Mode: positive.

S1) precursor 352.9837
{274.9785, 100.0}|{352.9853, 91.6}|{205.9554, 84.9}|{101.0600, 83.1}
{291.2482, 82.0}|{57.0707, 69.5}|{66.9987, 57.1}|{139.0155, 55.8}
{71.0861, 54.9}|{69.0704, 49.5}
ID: By mass alone: 101.0600 C5H9O2+, 71.0861 C5H11+, 69.0704 C5H9+. Eluted at 28.1 min.

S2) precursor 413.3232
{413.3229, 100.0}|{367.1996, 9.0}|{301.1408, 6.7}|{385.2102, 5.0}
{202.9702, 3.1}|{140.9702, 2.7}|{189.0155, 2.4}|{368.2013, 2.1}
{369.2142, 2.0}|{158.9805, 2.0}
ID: Tentative composition C22H46NaO5+. Another ion of the same compound would help confirm this. Eluted at 28.0 min.

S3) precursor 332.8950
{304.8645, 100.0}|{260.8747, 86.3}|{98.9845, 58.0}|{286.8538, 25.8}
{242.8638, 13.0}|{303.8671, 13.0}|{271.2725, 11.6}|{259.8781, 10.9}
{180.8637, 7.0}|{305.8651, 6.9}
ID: Likely inorganic or metal-containing ion. (p = 0.80). Eluted at 27.9 min.

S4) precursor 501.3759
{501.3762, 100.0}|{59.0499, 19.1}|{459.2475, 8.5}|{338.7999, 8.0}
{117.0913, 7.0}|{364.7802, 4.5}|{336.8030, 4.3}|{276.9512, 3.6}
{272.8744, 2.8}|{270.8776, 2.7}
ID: Tentative composition C26H54NaO7+. Another ion of the same compound would help confirm this. Eluted at 28.0 min.

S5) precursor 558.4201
{59.0500, 100.0} (C3H7O+)|{117.0913, 26.1} (C6H13O2+)|{104.1074, 9.7}|{57.0342, 6.0} (C3H5O+)
ID: [M+NH4]+ of C27H56O10; best candidate, uncertain: PPG (9), CC(O)COC(C)COC(C)COC(C)COC(C)COC(C)COC(C)COC(C)COC(C)CO. (p = 0.57). Eluted at 28.1 min.
Structure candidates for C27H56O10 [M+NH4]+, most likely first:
  PPG (9), CC(O)COC(C)COC(C)COC(C)COC(C)COC(C)COC(C)COC(C)COC(C)CO (0.57)
  none of these (0.43)

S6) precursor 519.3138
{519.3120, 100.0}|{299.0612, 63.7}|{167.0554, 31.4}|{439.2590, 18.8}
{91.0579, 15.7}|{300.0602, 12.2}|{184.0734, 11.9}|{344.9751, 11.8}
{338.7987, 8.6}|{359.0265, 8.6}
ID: Likely siloxane background ion. A better scan would help confirm this. (p = 0.93). Eluted at 27.8 min.

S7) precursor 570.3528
{511.2795, 100.0} (C25H45NaO7P+ (C3H9N lost))|{104.1074, 94.8} (C5H14NO+)|{146.9816, 78.9} (C2H5NaO4P+)|{355.1609, 51.9}
{86.0969, 39.4} (C5H12N+)|{89.0600, 36.8}|{59.0499, 30.4} (C3H7O+)|{365.3054, 23.1} (C23H41O3+)
{87.0447, 19.3} (C4H7O2+)|{133.0856, 18.8}
ID: A weak lead: LPC 20:2, C28H54NO7P, [M+Na]+. (p = 0.51). Eluted at 28.0 min.

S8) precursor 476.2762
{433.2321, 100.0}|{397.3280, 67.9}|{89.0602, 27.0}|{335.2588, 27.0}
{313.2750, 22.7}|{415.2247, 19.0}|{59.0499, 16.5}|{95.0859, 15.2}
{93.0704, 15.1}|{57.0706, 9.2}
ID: Losses from the precursor: C2H8NO4P to 335.2588. By mass alone: 95.0859 C7H11+, 93.0704 C7H9+, 89.0602 C4H9O2+, 57.0706 C4H9+. Possible markers: 89.0602 (polyethylene glycol unit). Eluted at 27.9 min.

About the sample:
Species: Bathymodiolus gladius
Acquired on: Q Exactive
Study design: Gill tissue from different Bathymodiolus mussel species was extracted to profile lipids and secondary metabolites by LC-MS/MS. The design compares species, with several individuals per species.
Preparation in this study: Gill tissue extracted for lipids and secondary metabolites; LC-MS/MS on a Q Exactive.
Sample: material: gill tissue
Project: Bathymodiolus comp
MassIVE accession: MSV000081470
